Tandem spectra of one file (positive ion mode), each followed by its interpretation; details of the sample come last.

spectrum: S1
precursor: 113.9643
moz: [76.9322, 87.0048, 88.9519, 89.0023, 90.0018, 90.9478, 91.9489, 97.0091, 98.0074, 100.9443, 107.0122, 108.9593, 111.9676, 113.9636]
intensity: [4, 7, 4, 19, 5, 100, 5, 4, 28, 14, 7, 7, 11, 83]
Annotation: Probably not a sample metabolite as such: iron adduct ion, FeC2H4NO+. It comes off at 15.0 min.

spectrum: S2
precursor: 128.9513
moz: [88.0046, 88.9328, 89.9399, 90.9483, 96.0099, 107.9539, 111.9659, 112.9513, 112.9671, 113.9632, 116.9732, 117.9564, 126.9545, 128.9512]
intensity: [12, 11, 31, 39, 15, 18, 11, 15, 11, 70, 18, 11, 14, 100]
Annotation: Reads as inorganic or metal-containing ion. It comes off at 15.0 min.

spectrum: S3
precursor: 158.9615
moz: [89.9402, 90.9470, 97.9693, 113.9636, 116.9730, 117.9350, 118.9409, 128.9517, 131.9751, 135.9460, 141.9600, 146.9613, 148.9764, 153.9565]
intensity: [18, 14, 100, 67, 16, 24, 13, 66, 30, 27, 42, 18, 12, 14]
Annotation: Reads as inorganic or metal-containing ion. It comes off at 15.0 min.

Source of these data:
Organism or sample type: Homo sapiens
Instrument: maXis 4G
Preparation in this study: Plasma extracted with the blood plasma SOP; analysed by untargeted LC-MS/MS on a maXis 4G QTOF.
Clinical group: healthy
Material: blood plasma
Study: Nobel twin study blood plasma
